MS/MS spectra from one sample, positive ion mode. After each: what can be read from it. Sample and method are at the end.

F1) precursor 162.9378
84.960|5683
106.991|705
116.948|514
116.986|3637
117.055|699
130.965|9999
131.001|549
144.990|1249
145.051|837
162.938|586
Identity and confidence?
Reads as inorganic or metal-containing ion. RT 1.9 min.

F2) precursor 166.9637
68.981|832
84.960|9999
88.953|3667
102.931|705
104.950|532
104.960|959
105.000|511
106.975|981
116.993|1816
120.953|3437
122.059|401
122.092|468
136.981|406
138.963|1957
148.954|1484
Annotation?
Reads as inorganic or metal-containing ion. RT 1.9 min.

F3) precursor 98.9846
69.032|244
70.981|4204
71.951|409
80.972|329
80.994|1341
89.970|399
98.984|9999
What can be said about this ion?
Reads as inorganic or metal-containing ion. RT 2.3 min.

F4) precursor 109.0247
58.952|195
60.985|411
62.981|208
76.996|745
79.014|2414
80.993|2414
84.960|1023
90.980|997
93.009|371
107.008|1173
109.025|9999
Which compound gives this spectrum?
Precursor loses C2H4 to 80.993, CH2O to 79.014. RT 2.3 min.

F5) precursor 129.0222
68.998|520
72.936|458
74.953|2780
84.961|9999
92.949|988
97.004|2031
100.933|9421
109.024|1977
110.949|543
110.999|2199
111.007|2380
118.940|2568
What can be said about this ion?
Reads as inorganic or metal-containing ion. RT 2.5 min.

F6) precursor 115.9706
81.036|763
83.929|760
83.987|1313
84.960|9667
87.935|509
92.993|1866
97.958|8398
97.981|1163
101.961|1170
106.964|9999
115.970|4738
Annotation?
Reads as inorganic or metal-containing ion. RT 2.8 min.

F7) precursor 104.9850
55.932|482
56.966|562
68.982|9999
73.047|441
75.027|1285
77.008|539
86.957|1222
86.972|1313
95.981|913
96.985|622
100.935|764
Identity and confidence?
Reads as inorganic or metal-containing ion. RT 3.1 min.

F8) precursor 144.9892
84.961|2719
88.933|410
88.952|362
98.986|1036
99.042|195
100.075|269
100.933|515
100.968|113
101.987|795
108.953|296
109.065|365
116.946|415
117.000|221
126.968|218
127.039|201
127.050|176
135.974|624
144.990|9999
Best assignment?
Reads as inorganic or metal-containing ion. This scan alone may not settle the call. RT 3.3 min.

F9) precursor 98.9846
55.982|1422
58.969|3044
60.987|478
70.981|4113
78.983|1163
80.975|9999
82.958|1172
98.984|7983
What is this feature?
Reads as inorganic or metal-containing ion. RT 3.4 min.

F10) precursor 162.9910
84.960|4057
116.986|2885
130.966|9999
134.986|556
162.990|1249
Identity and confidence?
Reads as inorganic or metal-containing ion. RT 3.4 min.

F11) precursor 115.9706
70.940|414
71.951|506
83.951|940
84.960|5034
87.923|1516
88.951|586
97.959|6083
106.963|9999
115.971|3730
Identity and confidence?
Reads as inorganic or metal-containing ion. RT 3.5 min.

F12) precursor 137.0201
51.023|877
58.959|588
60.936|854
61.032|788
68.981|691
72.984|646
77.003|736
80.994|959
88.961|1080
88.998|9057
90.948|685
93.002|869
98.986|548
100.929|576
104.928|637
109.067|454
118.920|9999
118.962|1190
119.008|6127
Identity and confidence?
Reads as inorganic or metal-containing ion. RT 3.5 min.

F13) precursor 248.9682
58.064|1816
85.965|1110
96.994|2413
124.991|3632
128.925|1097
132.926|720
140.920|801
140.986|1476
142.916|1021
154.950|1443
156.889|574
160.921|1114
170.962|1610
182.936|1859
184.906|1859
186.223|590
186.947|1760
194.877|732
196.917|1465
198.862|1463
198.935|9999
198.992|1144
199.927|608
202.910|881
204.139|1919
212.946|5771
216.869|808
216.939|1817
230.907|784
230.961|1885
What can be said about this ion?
Precursor loses 2 H2O to 212.946. RT 3.8 min.

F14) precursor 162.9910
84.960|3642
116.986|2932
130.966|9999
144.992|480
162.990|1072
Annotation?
Reads as inorganic or metal-containing ion. RT 3.9 min.

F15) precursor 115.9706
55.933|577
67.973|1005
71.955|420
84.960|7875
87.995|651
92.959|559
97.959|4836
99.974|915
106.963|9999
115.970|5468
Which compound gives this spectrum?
Reads as inorganic or metal-containing ion. RT 4.0 min.

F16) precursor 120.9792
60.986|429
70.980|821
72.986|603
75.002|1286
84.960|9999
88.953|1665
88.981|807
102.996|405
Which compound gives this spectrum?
Reads as inorganic or metal-containing ion. RT 4.3 min.

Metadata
Mass spectrometer: 6545 Q-TOF LC/MS
Run type: blank
Dataset: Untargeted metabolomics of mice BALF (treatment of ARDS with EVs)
